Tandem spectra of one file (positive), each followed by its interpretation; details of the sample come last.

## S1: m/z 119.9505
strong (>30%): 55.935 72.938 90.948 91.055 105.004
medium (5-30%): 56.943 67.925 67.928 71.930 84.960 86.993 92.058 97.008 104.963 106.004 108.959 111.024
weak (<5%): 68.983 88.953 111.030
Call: Reads as iron adduct ion (FeCH4O3+). (p = 0.97). RT = 1704 s

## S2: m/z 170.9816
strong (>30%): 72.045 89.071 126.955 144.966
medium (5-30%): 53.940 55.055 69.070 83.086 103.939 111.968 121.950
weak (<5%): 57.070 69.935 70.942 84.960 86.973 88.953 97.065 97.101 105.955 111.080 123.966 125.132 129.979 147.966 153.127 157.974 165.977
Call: No formula scored well. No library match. RT = 1707 s

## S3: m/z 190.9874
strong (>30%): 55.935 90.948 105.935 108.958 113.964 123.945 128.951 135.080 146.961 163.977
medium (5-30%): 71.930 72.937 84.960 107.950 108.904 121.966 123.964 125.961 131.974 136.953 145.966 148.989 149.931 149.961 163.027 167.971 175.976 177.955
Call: Likely inorganic or metal-containing ion. (p = 0.80). RT = 1708 s

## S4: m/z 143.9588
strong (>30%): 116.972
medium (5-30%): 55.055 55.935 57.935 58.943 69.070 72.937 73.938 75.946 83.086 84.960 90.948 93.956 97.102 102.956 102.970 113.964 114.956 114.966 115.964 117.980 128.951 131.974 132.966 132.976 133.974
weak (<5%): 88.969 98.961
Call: Likely inorganic or metal-containing ion. (p = 0.80). RT = 1708 s

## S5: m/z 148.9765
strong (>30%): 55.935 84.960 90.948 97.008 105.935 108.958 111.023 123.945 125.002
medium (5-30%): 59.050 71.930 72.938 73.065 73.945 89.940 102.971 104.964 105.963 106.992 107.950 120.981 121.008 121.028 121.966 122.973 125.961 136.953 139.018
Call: Likely inorganic or metal-containing ion. (p = 0.80). RT = 1709 s

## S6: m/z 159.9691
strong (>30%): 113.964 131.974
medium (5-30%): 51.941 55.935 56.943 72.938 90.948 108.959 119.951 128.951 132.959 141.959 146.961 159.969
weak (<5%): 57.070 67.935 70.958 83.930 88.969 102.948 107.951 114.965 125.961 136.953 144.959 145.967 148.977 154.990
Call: Likely inorganic or metal-containing ion. (p = 0.80). RT = 1711 s

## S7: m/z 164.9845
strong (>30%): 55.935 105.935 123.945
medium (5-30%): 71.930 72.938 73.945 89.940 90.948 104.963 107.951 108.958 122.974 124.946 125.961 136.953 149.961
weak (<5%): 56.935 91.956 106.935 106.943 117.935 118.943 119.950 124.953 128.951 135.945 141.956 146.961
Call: Likely inorganic or metal-containing ion. (p = 0.80). RT = 1713 s

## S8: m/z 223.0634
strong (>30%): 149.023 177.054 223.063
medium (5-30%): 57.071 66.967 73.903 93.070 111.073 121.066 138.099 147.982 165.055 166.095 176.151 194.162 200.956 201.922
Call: Low-mass fragments fit 121.066 C8H9O+, 93.070 C7H9+, 57.071 C4H9+. No formula scored well. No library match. RT = 1717 s

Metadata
Organism: Pavona decussata
Mass spectrometer: ThermoTM Q-ExactiveTM mass spectrometer
Preparation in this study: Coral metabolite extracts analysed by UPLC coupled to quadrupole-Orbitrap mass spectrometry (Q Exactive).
Material: coral
Data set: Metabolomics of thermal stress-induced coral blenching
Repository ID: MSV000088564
